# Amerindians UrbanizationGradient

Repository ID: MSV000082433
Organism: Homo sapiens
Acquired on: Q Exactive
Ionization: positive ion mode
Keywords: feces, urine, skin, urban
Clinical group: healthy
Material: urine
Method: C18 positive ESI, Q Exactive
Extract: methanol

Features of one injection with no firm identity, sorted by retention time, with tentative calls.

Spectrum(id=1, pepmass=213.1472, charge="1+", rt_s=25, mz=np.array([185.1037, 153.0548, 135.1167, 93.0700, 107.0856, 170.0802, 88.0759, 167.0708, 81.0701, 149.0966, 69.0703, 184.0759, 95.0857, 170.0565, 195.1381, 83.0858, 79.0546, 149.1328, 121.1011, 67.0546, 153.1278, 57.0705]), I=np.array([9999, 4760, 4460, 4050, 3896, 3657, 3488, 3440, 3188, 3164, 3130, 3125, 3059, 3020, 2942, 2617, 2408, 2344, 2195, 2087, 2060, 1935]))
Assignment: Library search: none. Formula: undetermined. Small ions: 153.1278 C10H17O+, 149.1328 C11H17+, 135.1167 C10H15+, 121.1011 C9H13+, 107.0856 C8H11+, 95.0857 C7H11+, 93.0700 C7H9+, 83.0858 C6H11+, 81.0701 C6H9+, 79.0546 C6H7+, 69.0703 C5H9+, 67.0546 C5H7+, 57.0705 C4H9+.

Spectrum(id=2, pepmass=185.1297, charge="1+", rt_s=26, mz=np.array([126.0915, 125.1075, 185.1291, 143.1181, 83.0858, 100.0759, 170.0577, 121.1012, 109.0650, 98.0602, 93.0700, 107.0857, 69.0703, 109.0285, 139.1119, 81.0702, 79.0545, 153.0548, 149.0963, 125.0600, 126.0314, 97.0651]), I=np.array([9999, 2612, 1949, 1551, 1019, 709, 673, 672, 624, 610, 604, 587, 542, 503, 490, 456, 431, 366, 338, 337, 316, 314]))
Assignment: Ion C9H17N2O2+, likely [M+H]+ of C9H16N2O2; structure open.
Ranked candidates for C9H16N2O2 [M+H]+: N-[3-(2-oxopyrrolidin-1-yl)propyl]acetamide, CC(=O)NCCCN1CCCC1=O: 0.36; something else: 0.64
Assigned peaks: 69.0703 = C5H9+; 79.0545 = C6H7+; 81.0702 = C6H9+; 83.0858 = C6H11+; 93.0700 = C7H9+ (C2H8N2O2 lost); 98.0602 = C5H8NO+ (C4H9NO lost); 100.0759 = C5H10NO+ (C4H7NO lost); 107.0857 = C8H11+ (CH6N2O2 lost); 109.0650 = C7H9O+ (C2H8N2O lost); 125.1075 = C7H13N2+ (C2H4O2 lost); 126.0915 = C7H12NO+ (C2H5NO lost); 143.1181 = C7H15N2O+ (C2H2O lost); 185.1291 = C9H17N2O2+ (precursor)

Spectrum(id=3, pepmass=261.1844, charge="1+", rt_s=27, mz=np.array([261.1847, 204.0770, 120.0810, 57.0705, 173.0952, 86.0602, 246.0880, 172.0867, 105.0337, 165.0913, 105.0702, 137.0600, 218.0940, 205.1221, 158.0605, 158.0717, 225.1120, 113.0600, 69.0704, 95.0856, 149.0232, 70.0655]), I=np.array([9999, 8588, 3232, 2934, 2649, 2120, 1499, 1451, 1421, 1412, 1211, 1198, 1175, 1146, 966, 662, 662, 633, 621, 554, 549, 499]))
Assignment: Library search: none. Formula: undetermined. Losses from the precursor: C4H8 to 205.1221. Small ions: 113.0600 C6H9O2+, 105.0702 C8H9+, 95.0856 C7H11+, 70.0655 C4H8N+, 69.0704 C5H9+, 57.0705 C4H9+.

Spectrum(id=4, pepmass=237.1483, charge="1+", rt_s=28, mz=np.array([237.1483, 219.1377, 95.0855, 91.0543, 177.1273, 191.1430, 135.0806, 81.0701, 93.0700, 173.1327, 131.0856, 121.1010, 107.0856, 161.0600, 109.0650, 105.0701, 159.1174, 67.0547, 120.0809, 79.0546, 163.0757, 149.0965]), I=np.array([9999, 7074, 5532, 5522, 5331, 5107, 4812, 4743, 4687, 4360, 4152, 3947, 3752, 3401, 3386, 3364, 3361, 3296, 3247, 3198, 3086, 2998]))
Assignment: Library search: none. Formula: undetermined. Losses from the precursor: H2O to 219.1377, CH2O2 to 191.1430, C2H4O2 to 177.1273, CH2O2 + H2O to 173.1327. Small ions: 173.1327 C13H17+, 159.1174 C12H15+, 149.0965 C10H13O+, 131.0856 C10H11+, 121.1010 C9H13+, 107.0856 C8H11+, 105.0701 C8H9+, 95.0855 C7H11+, 93.0700 C7H9+, 91.0543 C7H7+, 81.0701 C6H9+, 79.0546 C6H7+, 67.0547 C5H7+.

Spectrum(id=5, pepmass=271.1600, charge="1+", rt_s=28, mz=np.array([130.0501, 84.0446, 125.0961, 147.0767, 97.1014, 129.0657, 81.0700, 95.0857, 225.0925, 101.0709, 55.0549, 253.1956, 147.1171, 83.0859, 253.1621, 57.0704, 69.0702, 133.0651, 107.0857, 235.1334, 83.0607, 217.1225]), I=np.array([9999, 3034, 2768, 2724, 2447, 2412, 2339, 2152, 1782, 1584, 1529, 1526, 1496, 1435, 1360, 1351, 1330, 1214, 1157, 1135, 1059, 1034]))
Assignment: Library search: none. Formula: undetermined. Small ions: 101.0709 C4H9N2O+, 84.0446 C4H6NO+, 83.0607 C4H7N2+, 69.0702 C5H9+, 57.0704 C4H9+, 55.0549 C4H7+.

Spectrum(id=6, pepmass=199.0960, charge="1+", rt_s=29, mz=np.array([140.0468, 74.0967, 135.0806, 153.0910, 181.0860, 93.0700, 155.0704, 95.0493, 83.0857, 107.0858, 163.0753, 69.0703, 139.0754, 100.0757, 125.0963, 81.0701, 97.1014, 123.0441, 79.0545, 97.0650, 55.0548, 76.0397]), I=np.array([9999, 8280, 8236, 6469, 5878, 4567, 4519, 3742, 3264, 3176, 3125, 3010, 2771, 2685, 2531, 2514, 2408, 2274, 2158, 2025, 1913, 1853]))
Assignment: Ion C10H15O4+, likely [M+H]+ of C10H14O4; structure open.
Assigned peaks: 55.0548 = C4H7+; 69.0703 = C5H9+; 79.0545 = C6H7+; 81.0701 = C6H9+; 83.0857 = C6H11+; 93.0700 = C7H9+; 95.0493 = C6H7O+; 97.0650 = C6H9O+; 97.1014 = C7H13+; 107.0858 = C8H11+ (C2H4O4 lost); 123.0441 = C7H7O2+ (C3H8O2 lost); 125.0963 = C8H13O+ (C2H2O3 lost); 135.0806 = C9H11O+ (CH2O2 + H2O lost); 139.0754 = C8H11O2+ (C2H4O2 lost); 140.0468 = C7H8O3+•; 153.0910 = C9H13O2+ (CH2O2 lost); 155.0704 = C8H11O3+ (C2H4O lost); 163.0753 = C10H11O2+ (2 H2O lost); 181.0860 = C10H13O3+ (H2O lost)

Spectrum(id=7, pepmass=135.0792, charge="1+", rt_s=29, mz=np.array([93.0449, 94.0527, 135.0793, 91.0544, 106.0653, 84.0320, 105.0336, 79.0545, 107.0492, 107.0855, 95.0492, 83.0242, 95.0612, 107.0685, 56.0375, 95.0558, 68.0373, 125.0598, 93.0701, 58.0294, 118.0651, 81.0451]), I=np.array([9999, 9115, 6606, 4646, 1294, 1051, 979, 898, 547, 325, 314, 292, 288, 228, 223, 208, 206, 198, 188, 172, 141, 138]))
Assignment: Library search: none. Formula: undetermined. Small ions: 106.0653 C7H8N+, 93.0449 C5H5N2+, 91.0544 C7H7+, 79.0545 C6H7+.

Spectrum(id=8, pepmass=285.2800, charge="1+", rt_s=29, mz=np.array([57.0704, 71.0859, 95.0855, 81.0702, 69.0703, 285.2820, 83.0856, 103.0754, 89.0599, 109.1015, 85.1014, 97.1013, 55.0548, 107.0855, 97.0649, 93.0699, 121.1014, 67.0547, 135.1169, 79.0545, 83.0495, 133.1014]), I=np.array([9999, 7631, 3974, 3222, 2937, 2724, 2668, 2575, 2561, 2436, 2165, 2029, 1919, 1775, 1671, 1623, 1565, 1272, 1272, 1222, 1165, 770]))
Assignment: Likely stearic acid, CCCCCCCCCCCCCCCCCC(=O)O or a close isomer (C18H36O2, [M+H]+). Likely class: Fatty Acyls.
Ranked candidates for C18H36O2 [M+H]+: stearic acid, CCCCCCCCCCCCCCCCCC(=O)O: 0.27; ethyl hexadecanoate, CCCCCCCCCCCCCCCC(=O)OCC: 0.06; something else: 0.67
Assigned peaks: 55.0548 = C4H7+; 57.0704 = C4H9+; 67.0547 = C5H7+; 69.0703 = C5H9+; 71.0859 = C5H11+; 79.0545 = C6H7+; 81.0702 = C6H9+; 83.0495 = C5H7O+; 83.0856 = C6H11+; 85.1014 = C6H13+; 93.0699 = C7H9+; 95.0855 = C7H11+; 97.0649 = C6H9O+; 97.1013 = C7H13+; 103.0754 = C5H11O2+; 107.0855 = C8H11+; 109.1015 = C8H13+; 121.1014 = C9H13+; 135.1169 = C10H15+; 285.2820 = C18H37O2+ (precursor)

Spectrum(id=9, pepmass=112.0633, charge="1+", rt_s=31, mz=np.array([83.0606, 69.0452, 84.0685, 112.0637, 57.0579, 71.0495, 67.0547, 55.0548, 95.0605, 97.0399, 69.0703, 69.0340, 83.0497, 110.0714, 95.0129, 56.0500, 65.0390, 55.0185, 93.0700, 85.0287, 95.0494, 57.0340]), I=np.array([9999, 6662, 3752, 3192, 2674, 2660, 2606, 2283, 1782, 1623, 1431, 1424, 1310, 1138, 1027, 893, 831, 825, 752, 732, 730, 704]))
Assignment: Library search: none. Formula: undetermined. Losses from the precursor: CO to 84.0685. Small ions: 97.0399 C4H5N2O+, 95.0605 C5H7N2+, 83.0606 C4H7N2+, 83.0497 C5H7O+, 71.0495 C4H7O+, 69.0452 C3H5N2+, 69.0340 C4H5O+, 67.0547 C5H7+, 65.0390 C5H5+, 57.0340 C3H5O+, 56.0500 C3H6N+, 55.0548 C4H7+, 55.0185 C3H3O+.

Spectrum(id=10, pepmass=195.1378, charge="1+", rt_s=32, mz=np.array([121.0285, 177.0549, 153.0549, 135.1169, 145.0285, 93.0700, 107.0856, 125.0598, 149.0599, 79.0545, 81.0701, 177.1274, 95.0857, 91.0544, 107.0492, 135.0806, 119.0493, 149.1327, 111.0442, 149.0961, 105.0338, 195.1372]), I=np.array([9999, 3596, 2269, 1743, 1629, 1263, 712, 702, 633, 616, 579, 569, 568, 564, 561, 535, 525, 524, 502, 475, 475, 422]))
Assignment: Ion formula C12H19O2+; adduct and structure open. Much of the strong signal is not assigned to this ion.

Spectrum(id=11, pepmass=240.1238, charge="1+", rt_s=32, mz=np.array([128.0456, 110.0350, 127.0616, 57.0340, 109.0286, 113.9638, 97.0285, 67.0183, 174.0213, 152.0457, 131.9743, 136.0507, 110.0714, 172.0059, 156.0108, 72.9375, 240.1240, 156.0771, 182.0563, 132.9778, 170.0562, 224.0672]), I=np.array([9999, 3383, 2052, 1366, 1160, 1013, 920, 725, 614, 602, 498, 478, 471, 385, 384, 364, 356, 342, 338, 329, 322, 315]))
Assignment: Tentative composition C12H18NO4+. A better scan would help confirm this.

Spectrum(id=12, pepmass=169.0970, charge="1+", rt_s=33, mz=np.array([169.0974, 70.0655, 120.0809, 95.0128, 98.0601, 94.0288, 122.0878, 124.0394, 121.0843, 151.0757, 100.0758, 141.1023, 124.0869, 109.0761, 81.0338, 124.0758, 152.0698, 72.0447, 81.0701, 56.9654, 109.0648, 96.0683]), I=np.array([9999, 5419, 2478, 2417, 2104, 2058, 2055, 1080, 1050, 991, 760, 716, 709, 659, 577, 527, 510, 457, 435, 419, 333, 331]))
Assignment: Ion C8H13N2O2+, likely [M+H]+ of C8H12N2O2; structure open.
Ranked candidates for C8H12N2O2 [M+H]+: N-(3-aminopropyl)furan-2-carboxamide, NCCCNC(=O)c1ccco1: 0.44; Cyclo(-Ala-Pro), CC1N=C(O)C2CCCN2C1=O: 0.15; something else: 0.41
Assigned peaks: 70.0655 = C4H8N+ (C4H5NO2 lost); 72.0447 = C3H6NO+ (C5H7NO lost); 81.0338 = C5H5O+ (C3H8N2O lost); 81.0701 = C6H9+ (C2H4N2O2 lost); 94.0288 = C5H4NO+ (C3H9NO lost); 95.0128 = C5H3O2+ (C3H10N2 lost); 98.0601 = C5H8NO+ (C3H5NO lost); 100.0758 = C5H10NO+ (C3H3NO lost); 109.0648 = C7H9O+ (CH4N2O lost); 109.0761 = C6H9N2+ (C2H4O2 lost); 124.0394 = C6H6NO2+ (C2H7N lost); 124.0758 = C7H10NO+ (CH3NO lost); 141.1023 = C7H13N2O+ (CO lost); 169.0974 = C8H13N2O2+ (precursor)

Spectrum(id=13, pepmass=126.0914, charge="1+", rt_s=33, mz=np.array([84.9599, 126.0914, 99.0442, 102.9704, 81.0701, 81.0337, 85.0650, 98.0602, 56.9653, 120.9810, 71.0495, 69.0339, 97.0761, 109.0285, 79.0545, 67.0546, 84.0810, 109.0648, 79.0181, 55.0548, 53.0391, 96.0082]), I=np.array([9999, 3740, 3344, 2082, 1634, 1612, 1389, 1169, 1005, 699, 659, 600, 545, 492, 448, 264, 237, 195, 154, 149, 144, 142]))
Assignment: Ion formula C7H12NO+; adduct and structure open. A better scan would help confirm this. Much of the strong signal is not assigned to this ion.

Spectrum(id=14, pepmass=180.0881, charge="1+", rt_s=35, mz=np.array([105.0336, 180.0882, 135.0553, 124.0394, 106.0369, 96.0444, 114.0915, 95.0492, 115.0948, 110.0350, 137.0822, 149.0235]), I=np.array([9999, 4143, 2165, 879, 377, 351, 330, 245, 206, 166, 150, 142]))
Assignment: Ion C7H10N5O+, likely [M+H]+ of C7H9N5O; structure open.

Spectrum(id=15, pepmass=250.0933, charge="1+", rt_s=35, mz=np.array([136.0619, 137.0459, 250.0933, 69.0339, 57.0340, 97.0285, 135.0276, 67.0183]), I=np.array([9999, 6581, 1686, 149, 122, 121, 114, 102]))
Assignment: Ion C10H12N5O3+, likely [M+H]+ of C10H11N5O3; structure open.
Ranked candidates for C10H11N5O3 [M+H]+: Nc1ncnc2c1ncn2C1OC(CO)C2OC21: 0.11; Nc1ncnc2c1ncn2C1C=C(O)C(CO)O1 (in silico): 0.07; Nc1ncnc2c1ncn2C1OC(CO)=CC1O: 0.06; 2-(6-aminopurin-9-yl)-5-methylideneoxolane-3,4-diol, C=C1OC(n2cnc3c(N)ncnc32)C(O)C1O: 0.03; something else: 0.73
Assigned peaks: 136.0619 = C5H6N5+; 137.0459 = C5H5N4O+; 250.0933 = C10H12N5O3+ (precursor)

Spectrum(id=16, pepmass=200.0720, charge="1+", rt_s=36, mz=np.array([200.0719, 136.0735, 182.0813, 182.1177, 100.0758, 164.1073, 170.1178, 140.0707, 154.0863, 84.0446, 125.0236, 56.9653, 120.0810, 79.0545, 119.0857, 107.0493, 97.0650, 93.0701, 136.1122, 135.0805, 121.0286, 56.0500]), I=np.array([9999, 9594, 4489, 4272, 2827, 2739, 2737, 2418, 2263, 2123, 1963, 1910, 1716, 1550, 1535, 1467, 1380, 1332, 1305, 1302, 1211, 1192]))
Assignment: Ion formula C7H15NNaO2S+; adduct and structure open. Another ion of the same compound would help confirm this.

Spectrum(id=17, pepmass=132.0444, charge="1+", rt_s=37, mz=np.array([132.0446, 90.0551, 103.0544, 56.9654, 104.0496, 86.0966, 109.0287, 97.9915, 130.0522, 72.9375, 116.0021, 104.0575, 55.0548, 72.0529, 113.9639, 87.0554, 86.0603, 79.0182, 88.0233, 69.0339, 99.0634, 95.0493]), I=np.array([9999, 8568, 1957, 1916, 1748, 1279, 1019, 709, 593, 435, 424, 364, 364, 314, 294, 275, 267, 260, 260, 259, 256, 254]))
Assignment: Ion formula C8H6NO+; adduct and structure open. Another ion of the same compound would help confirm this.

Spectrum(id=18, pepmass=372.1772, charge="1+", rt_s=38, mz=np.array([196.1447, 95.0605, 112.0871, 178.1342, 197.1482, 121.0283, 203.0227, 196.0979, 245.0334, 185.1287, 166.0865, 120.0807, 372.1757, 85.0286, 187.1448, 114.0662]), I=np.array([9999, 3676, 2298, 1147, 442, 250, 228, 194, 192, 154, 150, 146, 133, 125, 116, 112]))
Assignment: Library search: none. Formula candidates: C16H26N3O7+ (score 0.55, explains 91%). Under C16H26N3O7+: fragments: 196.1447 C10H18N3O+, 178.1342 C10H16N3+, 112.0871 C5H10N3+, 95.0605 C5H7N2+. Losses from the precursor: C6H8O6 to 196.1447.

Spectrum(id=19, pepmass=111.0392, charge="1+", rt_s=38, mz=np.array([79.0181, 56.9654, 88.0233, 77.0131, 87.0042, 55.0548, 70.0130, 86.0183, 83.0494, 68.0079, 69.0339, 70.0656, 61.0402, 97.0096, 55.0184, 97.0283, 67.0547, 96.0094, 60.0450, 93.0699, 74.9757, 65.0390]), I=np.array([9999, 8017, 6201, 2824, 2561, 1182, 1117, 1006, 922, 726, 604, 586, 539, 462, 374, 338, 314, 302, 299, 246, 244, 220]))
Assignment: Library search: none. Formula: undetermined.

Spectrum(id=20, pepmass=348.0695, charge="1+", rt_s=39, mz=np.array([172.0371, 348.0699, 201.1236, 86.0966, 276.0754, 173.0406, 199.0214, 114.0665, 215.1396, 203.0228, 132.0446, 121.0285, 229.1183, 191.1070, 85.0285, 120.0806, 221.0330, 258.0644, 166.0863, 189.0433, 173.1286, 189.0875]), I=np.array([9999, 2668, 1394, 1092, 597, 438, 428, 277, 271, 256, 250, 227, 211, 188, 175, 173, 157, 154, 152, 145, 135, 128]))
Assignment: Ion C14H15NNaO8+, likely [M+Na]+ of C14H15NO8; structure open. Likely class: Organooxygen compounds.
Ranked candidates for C14H15NO8 [M+Na]+: Dihyroxy-1H-indole glucuronide I, O=C(O)C1OC(Oc2cc3[nH]ccc3cc2O)C(O)C(O)C1O: 0.08; O=C1Nc2ccccc2C1OC1OC(C(=O)O)C(O)C(O)C1O (in silico): 0.05; something else: 0.87
Assigned peaks: 172.0371 = C8H7NNaO2+; 199.0214 = C6H8NaO6+; 348.0699 = C14H15NNaO8+ (precursor)

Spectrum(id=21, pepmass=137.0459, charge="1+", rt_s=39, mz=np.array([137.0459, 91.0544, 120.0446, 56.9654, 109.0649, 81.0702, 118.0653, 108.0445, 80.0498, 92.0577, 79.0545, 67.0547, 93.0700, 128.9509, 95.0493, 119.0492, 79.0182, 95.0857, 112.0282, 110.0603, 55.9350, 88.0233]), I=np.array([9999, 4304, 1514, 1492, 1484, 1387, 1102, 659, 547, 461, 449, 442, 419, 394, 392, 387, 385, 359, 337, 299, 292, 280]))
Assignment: Ion C5H5N4O+, likely [M+H]+ of C5H4N4O; structure open.

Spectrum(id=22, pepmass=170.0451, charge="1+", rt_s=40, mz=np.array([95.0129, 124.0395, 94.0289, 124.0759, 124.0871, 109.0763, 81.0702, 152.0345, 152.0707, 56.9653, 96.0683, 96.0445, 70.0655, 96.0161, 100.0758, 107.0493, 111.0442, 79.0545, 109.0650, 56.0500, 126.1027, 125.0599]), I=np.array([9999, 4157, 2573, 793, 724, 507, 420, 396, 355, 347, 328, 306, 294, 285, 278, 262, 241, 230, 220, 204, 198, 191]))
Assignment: Likely N-(2-furoyl)glycine, O=C(O)CNC(=O)c1ccco1 (C7H7NO4, [M+H]+). Likely class: Carboxylic acids and derivatives.
Ranked candidates for C7H7NO4 [M+H]+: N-(2-furoyl)glycine, O=C(O)CNC(=O)c1ccco1: 0.79; something else: 0.21
Assigned peaks: 94.0289 = C5H4NO+ (C2H4O3 lost); 95.0129 = C5H3O2+ (piece *C(=O)c1ccco1); 124.0395 = C6H6NO2+ (CH2O2 lost)
